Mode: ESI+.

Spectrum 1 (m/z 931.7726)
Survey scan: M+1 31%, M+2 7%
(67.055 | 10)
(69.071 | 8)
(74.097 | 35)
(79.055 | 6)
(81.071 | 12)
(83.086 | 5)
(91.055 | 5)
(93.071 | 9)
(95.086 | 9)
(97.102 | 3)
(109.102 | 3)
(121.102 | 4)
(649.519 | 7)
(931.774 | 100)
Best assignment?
Best ion formula, uncertain: C59H104NaO6+. Confidence 0.81. It comes off at 10.8 min. Collision energy 40.
Annotated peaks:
- 67.055 = C5H7+
- 69.071 = C5H9+
- 79.055 = C6H7+
- 81.071 = C6H9+
- 83.086 = C6H11+
- 91.055 = C7H7+
- 93.071 = C7H9+
- 95.086 = C7H11+
- 97.102 = C7H13+
- 109.102 = C8H13+
- 121.102 = C9H13+
- 649.519 = C41H70NaO4+
- 931.774 = C59H104NaO6+ (precursor)

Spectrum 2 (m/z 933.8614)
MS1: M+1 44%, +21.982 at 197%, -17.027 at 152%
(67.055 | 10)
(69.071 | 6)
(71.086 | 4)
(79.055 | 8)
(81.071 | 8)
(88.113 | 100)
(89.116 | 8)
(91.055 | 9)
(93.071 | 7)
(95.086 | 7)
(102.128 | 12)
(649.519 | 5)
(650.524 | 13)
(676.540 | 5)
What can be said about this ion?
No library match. Formula: undetermined. By mass alone: 102.128 C6H16N+, 95.086 C7H11+, 93.071 C7H9+, 91.055 C7H7+, 88.113 C5H14N+, 81.071 C6H9+, 79.055 C6H7+, 69.071 C5H9+, 67.055 C5H7+. It comes off at 10.8 min. Collision energy 40.

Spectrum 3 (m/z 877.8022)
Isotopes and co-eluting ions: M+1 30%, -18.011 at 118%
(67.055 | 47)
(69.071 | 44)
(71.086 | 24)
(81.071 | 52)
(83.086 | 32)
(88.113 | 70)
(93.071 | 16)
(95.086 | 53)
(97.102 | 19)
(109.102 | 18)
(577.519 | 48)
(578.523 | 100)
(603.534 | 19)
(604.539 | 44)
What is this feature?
Best ion formula, uncertain: C55H106NO6+. The selected precursor is its M+1 isotope peak. Confidence 0.89. It comes off at 10.8 min. Collision energy 40.

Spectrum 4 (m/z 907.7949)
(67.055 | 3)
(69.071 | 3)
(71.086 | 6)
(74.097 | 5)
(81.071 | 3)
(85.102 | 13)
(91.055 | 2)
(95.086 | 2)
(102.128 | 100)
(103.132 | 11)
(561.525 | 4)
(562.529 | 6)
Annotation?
Best ion formula, uncertain: C59H104NO5+. The selected precursor is its M+1 isotope peak. Confidence 0.72. The spectrum may be mixed. It comes off at 10.6 min. Collision energy 40.

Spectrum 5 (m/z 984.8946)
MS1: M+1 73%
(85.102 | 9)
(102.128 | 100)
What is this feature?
Best ion formula, uncertain: C63H118NO6+. Confidence 0.83. It comes off at 10.7 min. Collision energy 40.
Annotated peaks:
- 85.102 = C6H13+
- 102.128 = C6H16N+

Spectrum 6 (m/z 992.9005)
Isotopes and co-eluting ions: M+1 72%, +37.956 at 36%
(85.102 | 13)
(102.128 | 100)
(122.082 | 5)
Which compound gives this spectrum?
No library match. Formula: undetermined. By mass alone: 102.128 C6H16N+, 85.102 C6H13+. It comes off at 10.8 min. Collision energy 40.

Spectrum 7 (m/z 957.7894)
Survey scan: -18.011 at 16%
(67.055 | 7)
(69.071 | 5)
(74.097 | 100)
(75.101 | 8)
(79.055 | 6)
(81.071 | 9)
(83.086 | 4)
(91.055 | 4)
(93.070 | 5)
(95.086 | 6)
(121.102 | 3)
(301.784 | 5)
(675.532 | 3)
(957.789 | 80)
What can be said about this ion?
Best ion formula, uncertain: C61H106NaO6+. Some main peaks are unassigned, so the spectrum may be mixed. It comes off at 10.8 min. Collision energy 40.

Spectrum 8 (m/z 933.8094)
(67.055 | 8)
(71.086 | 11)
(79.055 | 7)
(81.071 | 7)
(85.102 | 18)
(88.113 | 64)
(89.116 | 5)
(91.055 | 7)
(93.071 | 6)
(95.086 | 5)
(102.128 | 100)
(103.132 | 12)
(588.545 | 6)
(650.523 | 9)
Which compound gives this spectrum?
Best ion formula, uncertain: C61H106NO5+. The selected precursor is its M+1 isotope peak. Confidence 0.69. The spectrum may be mixed. It comes off at 10.7 min. Collision energy 40.

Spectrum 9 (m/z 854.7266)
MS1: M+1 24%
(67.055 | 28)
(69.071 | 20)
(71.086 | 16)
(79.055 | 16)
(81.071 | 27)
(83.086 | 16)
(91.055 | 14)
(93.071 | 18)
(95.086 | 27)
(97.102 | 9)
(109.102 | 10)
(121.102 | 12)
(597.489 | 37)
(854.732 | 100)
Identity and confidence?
Best ion formula, uncertain: C53H98NaO6+. It comes off at 10.6 min. Collision energy 40.

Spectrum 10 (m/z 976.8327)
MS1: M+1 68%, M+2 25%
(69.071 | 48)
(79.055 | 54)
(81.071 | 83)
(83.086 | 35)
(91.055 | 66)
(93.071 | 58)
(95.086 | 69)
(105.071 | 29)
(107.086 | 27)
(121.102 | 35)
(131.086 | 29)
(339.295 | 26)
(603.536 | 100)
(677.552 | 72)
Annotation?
Ion formula C63H110NO6+; adduct and structure open. Confidence 0.99. It comes off at 10.6 min. Collision energy 40.
Annotated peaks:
- 69.071 = C5H9+
- 79.055 = C6H7+
- 81.071 = C6H9+
- 83.086 = C6H11+
- 91.055 = C7H7+
- 93.071 = C7H9+
- 95.086 = C7H11+
- 105.071 = C8H9+
- 107.086 = C8H11+
- 121.102 = C9H13+
- 131.086 = C10H11+
- 339.295 = C24H37N+•

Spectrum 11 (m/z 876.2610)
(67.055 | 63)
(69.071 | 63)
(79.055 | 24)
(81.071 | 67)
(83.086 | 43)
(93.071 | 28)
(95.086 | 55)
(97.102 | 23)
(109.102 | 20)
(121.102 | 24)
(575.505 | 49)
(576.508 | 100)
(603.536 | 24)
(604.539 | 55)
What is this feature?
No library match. Formula: undetermined. By mass alone: 121.102 C9H13+, 109.102 C8H13+, 97.102 C7H13+, 95.086 C7H11+, 93.071 C7H9+, 83.086 C6H11+, 81.071 C6H9+, 79.055 C6H7+, 69.071 C5H9+, 67.055 C5H7+. The spectrum may be mixed. It comes off at 10.6 min. Collision energy 40.

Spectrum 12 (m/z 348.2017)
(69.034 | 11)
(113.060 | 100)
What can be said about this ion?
Tentatively Tetraethylene glycol dimethacrylate, C=C(C)C(=O)OCCOCCOCCOCCOC(=O)C(=C)C or a related isomer (C16H26O7, [M+NH4]+). Likely class: Carboxylic acids and derivatives. Confidence 0.51. It comes off at 10.6 min. Collision energy 40.
Annotated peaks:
- 69.034 = C4H5O+
- 113.060 = C6H9O2+
Structure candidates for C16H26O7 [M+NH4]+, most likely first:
- Tetraethylene glycol dimethacrylate, C=C(C)C(=O)OCCOCCOCCOCCOC(=O)C(=C)C 33%
- C=C(C)C(=O)OCCOCC(OCC)OCCOC(=O)C(=C)C 4%
- none of these 63%

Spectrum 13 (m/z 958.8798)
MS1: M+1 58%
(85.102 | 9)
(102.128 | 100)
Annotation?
Best ion formula, uncertain: C61H116NO6+. Likely class: Glycerolipids. Confidence 0.88. It comes off at 10.6 min. Collision energy 40.
Annotated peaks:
- 85.102 = C6H13+

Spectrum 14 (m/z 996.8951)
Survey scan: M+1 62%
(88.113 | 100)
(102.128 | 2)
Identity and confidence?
Best ion formula, uncertain: C64H118NO6+. Confidence 0.82. It comes off at 10.8 min. Collision energy 40.

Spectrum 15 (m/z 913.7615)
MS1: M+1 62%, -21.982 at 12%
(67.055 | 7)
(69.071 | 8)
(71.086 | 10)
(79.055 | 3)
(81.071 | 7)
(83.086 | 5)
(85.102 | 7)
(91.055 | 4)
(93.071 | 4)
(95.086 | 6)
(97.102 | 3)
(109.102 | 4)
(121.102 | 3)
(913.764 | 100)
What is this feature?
Likely formula C59H102O5 ([M+Na]+, ion C59H102NaO5+). Confidence 0.70. It comes off at 10.8 min. Collision energy 40.
Annotated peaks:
- 67.055 = C5H7+
- 69.071 = C5H9+
- 71.086 = C5H11+
- 79.055 = C6H7+
- 81.071 = C6H9+
- 83.086 = C6H11+
- 85.102 = C6H13+
- 91.055 = C7H7+
- 93.071 = C7H9+
- 95.086 = C7H11+
- 97.102 = C7H13+
- 109.102 = C8H13+
- 121.102 = C9H13+
- 913.764 = C59H102NaO5+ (precursor)

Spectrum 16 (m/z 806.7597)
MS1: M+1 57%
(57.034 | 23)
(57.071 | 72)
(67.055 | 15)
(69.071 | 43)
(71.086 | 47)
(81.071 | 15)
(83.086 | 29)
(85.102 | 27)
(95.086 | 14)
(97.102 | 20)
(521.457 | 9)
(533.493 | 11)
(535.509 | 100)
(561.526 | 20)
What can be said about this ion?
Ion formula C51H100NO5+; adduct and structure open. Likely class: Glycerolipids. Confidence 0.95. It comes off at 10.7 min. Collision energy 40.
Annotated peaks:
- 57.034 = C3H5O+
- 57.071 = C4H9+
- 67.055 = C5H7+
- 69.071 = C5H9+
- 71.086 = C5H11+
- 81.071 = C6H9+
- 83.086 = C6H11+
- 85.102 = C6H13+
- 95.086 = C7H11+
- 97.102 = C7H13+

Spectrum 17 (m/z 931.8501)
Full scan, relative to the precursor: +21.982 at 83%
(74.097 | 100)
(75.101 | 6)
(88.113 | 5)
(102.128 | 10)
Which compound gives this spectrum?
Ion formula C59H112NO6+; adduct and structure open. The selected precursor is its M+1 isotope peak. Confidence 0.94. It comes off at 10.6 min. Collision energy 40.

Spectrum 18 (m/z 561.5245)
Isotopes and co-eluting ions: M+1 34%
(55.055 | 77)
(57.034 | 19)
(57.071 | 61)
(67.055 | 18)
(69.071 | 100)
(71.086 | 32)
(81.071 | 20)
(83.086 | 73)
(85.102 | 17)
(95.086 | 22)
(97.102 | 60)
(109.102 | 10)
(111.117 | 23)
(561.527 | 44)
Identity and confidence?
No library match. Formula: undetermined. By mass alone: 111.117 C8H15+, 109.102 C8H13+, 97.102 C7H13+, 95.086 C7H11+, 85.102 C6H13+, 83.086 C6H11+, 81.071 C6H9+, 71.086 C5H11+, 69.071 C5H9+, 67.055 C5H7+, 57.071 C4H9+, 57.034 C3H5O+. It comes off at 10.7 min. Collision energy 40.

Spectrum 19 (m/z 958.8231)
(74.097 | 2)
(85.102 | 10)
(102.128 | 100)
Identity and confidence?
Best ion formula, uncertain: C63H108NO5+. This ion alone may not settle the call. Confidence 0.68. The spectrum may be mixed. It comes off at 10.7 min. Collision energy 40.
Annotated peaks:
- 85.102 = C6H13+
- 102.128 = C6H16N+

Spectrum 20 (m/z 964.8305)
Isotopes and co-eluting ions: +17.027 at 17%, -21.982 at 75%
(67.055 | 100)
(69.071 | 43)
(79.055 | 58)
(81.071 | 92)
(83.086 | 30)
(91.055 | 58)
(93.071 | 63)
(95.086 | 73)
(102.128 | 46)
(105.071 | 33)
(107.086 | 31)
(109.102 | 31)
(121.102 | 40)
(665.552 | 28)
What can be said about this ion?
Best ion formula, uncertain: C62H110NO6+. Confidence 0.59. It comes off at 10.8 min. Collision energy 40.
Annotated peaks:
- 67.055 = C5H7+
- 69.071 = C5H9+
- 79.055 = C6H7+
- 81.071 = C6H9+
- 83.086 = C6H11+
- 91.055 = C7H7+
- 93.071 = C7H9+
- 95.086 = C7H11+
- 105.071 = C8H9+
- 107.086 = C8H11+
- 109.102 = C8H13+
- 121.102 = C9H13+

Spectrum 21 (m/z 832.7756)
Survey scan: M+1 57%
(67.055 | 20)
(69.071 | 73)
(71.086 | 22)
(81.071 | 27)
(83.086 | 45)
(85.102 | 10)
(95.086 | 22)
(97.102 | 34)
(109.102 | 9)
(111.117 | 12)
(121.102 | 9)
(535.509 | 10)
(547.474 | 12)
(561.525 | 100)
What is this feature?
Ion formula C53H102NO5+; adduct and structure open. Confidence 0.95. It comes off at 10.8 min. Collision energy 40.
Annotated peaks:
- 67.055 = C5H7+
- 69.071 = C5H9+
- 71.086 = C5H11+
- 81.071 = C6H9+
- 83.086 = C6H11+
- 85.102 = C6H13+
- 95.086 = C7H11+
- 97.102 = C7H13+
- 109.102 = C8H13+
- 111.117 = C8H15+
- 121.102 = C9H13+
- 547.474 = C35H63O4+

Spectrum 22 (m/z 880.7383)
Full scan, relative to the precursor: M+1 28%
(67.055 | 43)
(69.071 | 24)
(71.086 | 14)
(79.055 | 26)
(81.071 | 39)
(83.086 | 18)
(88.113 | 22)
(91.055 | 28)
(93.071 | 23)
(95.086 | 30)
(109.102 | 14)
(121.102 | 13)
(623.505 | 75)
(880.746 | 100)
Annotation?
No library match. Formula: undetermined. By mass alone: 121.102 C9H13+, 109.102 C8H13+, 95.086 C7H11+, 93.071 C7H9+, 91.055 C7H7+, 88.113 C5H14N+, 83.086 C6H11+, 81.071 C6H9+, 79.055 C6H7+, 71.086 C5H11+, 69.071 C5H9+, 67.055 C5H7+. It comes off at 10.7 min. Collision energy 40.

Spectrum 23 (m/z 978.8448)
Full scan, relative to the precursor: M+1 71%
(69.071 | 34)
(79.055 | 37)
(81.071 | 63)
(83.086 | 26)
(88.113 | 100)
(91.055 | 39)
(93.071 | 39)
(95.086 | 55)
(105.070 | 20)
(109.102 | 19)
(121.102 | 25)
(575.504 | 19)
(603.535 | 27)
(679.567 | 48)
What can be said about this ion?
Best ion formula, uncertain: C63H112NO6+. Confidence 0.78. It comes off at 10.9 min. Collision energy 40.
Annotated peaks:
- 69.071 = C5H9+
- 79.055 = C6H7+
- 81.071 = C6H9+
- 83.086 = C6H11+
- 91.055 = C7H7+
- 93.071 = C7H9+
- 95.086 = C7H11+
- 105.070 = C8H9+
- 109.102 = C8H13+
- 121.102 = C9H13+

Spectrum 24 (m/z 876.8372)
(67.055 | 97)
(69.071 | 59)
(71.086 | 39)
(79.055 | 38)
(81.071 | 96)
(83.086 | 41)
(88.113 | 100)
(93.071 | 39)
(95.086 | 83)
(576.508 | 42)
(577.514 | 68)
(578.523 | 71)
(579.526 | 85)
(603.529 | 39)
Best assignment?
Best ion formula, uncertain: C56H110NO5+. This ion alone may not settle the call. Confidence 0.55. The spectrum may be mixed. It comes off at 10.8 min. Collision energy 40.
Annotated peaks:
- 67.055 = C5H7+
- 69.071 = C5H9+
- 71.086 = C5H11+
- 79.055 = C6H7+
- 81.071 = C6H9+
- 83.086 = C6H11+
- 88.113 = C5H14N+
- 93.071 = C7H9+
- 95.086 = C7H11+

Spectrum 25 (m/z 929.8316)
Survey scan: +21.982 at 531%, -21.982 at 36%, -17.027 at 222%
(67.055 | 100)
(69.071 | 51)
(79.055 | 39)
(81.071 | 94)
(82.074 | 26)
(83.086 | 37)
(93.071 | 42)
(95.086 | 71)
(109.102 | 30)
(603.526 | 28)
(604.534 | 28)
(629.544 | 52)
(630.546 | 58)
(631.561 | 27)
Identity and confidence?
Best ion formula, uncertain: C58H109N2O6+. This ion alone may not settle the call. Confidence 0.87. It comes off at 10.7 min. Collision energy 40.
Annotated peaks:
- 67.055 = C5H7+
- 69.071 = C5H9+
- 79.055 = C6H7+
- 81.071 = C6H9+
- 83.086 = C6H11+
- 93.071 = C7H9+
- 95.086 = C7H11+
- 109.102 = C8H13+
- 603.526 = C38H69NO4+•
- 604.534 = C38H70NO4+
- 629.544 = C40H71NO4+•

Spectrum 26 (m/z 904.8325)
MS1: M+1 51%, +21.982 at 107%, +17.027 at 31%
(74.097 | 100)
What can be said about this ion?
Ion formula C57H110NO6+; adduct and structure open. This scan alone may not settle the call. Confidence 0.93. It comes off at 10.6 min. Collision energy 40.

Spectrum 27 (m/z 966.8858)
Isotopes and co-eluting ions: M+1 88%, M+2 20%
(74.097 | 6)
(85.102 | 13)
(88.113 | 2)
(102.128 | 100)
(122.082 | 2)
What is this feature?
Best ion formula, uncertain: C63H116NO5+. This ion alone may not settle the call. Confidence 0.80. It comes off at 10.8 min. Collision energy 40.
Annotated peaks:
- 74.097 = C4H12N+
- 85.102 = C6H13+
- 102.128 = C6H16N+

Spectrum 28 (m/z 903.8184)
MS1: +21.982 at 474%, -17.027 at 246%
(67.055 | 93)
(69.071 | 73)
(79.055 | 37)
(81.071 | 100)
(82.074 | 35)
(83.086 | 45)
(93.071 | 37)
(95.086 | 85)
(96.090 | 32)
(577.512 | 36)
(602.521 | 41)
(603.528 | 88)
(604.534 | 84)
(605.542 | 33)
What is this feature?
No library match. Formula: undetermined. By mass alone: 95.086 C7H11+, 93.071 C7H9+, 83.086 C6H11+, 81.071 C6H9+, 79.055 C6H7+, 69.071 C5H9+, 67.055 C5H7+. It comes off at 10.6 min. Collision energy 40.

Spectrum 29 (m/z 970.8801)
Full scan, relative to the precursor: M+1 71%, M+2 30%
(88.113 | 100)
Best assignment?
Best ion formula, uncertain: C62H116NO6+. Confidence 0.89. It comes off at 10.7 min. Collision energy 40.

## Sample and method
Organism or sample type: Homo sapiens; Rickettsia parkeri
Mass spectrometer: Thermo Q Exactive HF hybrid Orbitrap
Run details: treatment: Rickettsia parkeri infection; time: 4 days; material: A549 cells; strain: A549
Project: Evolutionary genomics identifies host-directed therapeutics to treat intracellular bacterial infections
